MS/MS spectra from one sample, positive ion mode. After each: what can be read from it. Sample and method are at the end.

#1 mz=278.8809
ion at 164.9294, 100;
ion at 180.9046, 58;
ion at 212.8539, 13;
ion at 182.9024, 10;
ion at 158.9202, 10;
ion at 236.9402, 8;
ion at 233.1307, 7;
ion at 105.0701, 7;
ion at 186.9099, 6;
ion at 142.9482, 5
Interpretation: Likely inorganic or metal-containing ion. Confidence 0.80. RT = 0.2 min

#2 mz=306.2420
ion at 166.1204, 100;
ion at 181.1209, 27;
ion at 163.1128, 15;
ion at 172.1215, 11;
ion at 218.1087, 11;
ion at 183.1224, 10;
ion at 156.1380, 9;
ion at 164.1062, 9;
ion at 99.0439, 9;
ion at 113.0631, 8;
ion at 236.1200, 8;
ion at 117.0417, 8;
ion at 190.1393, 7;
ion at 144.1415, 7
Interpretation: Tentative composition C19H32NO2+. Some main peaks are unassigned, so the spectrum may be mixed. RT = 4.6 min

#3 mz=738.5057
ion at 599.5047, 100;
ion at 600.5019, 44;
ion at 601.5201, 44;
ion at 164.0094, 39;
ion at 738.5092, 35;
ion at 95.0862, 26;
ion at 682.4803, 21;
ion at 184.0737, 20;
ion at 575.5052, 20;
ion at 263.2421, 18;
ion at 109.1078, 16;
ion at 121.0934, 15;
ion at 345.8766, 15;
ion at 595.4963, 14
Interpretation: Tentative composition C41H73NO8P+. Likely class: Glycerophospholipids. Confidence 0.57. RT = 8.9 min.
Peak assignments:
  m/z 738.5092 C41H73NO8P+ (precursor)
  m/z 682.4803 C38H69NO7P+ (C3H4O lost)
  m/z 601.5201 C39H69O4+
  m/z 600.5019 C38H66NO4+
  m/z 599.5047 C39H67O4+
  m/z 575.5052 C37H67O4+
  m/z 184.0737 C5H15NO4P+
  m/z 164.0094 C4H7NO4P+
  m/z 95.0862 C7H11+
Candidates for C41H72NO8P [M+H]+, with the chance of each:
  CCCCCC=CCC=CCCCCCCCC(=O)OCC(COP(=O)(O)NCC=O)OC(=O)CCCCCCCC=CCC=CCCCCC 0.18
  other 0.82

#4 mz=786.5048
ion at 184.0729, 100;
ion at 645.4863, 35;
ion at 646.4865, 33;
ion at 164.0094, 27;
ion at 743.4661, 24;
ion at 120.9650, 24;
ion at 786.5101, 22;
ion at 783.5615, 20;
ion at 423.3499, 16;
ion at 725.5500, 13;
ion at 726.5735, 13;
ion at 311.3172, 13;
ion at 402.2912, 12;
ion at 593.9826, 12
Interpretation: Tentative composition C43H74NNaO8P+. Likely class: Glycerophospholipids. This ion alone may not settle the call. Confidence 0.86. RT = 9.2 min.
Peak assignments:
  m/z 786.5101 C43H74NNaO8P+ (precursor)
  m/z 743.4661 C41H69NaO8P+ (C2H5N lost)
  m/z 646.4865 C42H64NO4+

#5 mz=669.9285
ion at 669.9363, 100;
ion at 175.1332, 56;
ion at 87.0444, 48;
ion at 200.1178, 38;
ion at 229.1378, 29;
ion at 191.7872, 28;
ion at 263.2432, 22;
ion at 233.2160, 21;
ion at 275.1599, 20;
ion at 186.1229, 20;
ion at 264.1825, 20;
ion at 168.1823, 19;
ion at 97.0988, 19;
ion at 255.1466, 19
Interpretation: Low-mass fragments fit 87.0444 C4H7O2+. No formula scored well. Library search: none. RT = 9.6 min

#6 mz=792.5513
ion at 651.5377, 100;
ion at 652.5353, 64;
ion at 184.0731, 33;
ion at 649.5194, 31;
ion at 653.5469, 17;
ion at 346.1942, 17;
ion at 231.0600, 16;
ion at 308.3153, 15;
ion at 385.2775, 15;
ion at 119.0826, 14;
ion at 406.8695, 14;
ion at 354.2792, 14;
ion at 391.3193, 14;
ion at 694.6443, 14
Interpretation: Tentative composition C45H79NO8P+. Likely class: Glycerophospholipids. Confidence 0.74. RT = 9.8 min.
Peak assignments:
  m/z 651.5377 C43H71O4+
  m/z 391.3193 C25H43O3+
  m/z 184.0731 C5H15NO4P+

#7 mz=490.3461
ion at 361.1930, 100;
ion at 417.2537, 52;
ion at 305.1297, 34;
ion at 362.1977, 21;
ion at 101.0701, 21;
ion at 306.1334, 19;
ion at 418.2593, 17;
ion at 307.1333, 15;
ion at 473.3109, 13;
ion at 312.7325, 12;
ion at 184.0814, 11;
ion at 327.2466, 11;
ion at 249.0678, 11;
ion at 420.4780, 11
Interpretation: Tentative composition C29H49NO3P+. This ion alone may not settle the call. Confidence 0.86. RT = 9.8 min.
Peak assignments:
  m/z 417.2537 C25H38O3P+ (C4H11N lost)
  m/z 361.1930 C21H30O3P+
  m/z 305.1297 C17H22O3P+

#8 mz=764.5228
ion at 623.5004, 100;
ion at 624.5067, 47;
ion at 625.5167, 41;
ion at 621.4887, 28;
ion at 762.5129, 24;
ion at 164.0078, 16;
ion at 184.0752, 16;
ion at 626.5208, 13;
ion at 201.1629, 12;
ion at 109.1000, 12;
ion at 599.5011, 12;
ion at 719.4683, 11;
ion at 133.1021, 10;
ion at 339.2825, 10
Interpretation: Tentative composition C43H75NO8P+. Confidence 0.84. RT = 10.0 min.
Peak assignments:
  m/z 719.4683 C41H68O8P+ (C2H7N lost)
  m/z 625.5167 C41H69O4+
  m/z 599.5011 C39H67O4+
  m/z 201.1629 C15H21+
  m/z 184.0752 C12H10NO+
  m/z 133.1021 C10H13+
  m/z 109.1000 C8H13+

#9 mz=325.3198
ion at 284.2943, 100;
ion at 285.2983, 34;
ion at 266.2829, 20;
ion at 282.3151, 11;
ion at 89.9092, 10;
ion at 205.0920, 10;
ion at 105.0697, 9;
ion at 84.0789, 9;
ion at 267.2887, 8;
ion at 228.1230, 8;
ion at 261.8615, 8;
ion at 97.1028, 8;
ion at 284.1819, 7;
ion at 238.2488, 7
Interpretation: Losses from the precursor: HNCO to 282.3151. Low-mass fragments fit 105.0697 C8H9+. No formula scored well. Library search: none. RT = 10.0 min

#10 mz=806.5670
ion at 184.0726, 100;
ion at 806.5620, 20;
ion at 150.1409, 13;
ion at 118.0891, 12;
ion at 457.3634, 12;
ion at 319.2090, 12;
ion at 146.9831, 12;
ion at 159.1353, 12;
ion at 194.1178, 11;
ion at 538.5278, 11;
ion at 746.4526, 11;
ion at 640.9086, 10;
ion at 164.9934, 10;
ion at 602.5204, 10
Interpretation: Probably PC 38:6, C46H80NO8P, as [M+H]+. Confidence 0.74. RT = 12.6 min.
Peak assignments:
  m/z 806.5620 C46H81NO8P+ (precursor)
  m/z 194.1178 C11H16NO2+
  m/z 184.0726 C5H15NO4P+
  m/z 164.9934 C4H6O5P+
  m/z 146.9831 C4H4O4P+

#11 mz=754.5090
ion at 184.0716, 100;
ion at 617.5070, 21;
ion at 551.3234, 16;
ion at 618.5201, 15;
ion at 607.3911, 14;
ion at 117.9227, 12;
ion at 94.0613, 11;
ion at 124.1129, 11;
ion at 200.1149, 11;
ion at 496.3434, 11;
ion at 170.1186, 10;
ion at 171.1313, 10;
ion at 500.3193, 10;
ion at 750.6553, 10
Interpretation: Low-mass fragments fit 170.1186 C9H16NO2+, 124.1129 C8H14N+. No formula scored well. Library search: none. RT = 13.1 min

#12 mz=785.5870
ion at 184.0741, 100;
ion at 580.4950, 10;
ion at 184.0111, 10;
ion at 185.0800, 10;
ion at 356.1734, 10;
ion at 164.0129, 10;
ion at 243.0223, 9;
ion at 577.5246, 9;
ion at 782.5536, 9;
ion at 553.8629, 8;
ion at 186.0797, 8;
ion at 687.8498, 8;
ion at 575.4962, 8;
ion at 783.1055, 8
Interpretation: Tentative composition C44H83NO8P+. The selected precursor is its M+1 isotope peak. Confidence 0.59. RT = 13.4 min

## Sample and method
Acquired on: maXis
Run type: blank
Title: CF Strains ASM Media
MassIVE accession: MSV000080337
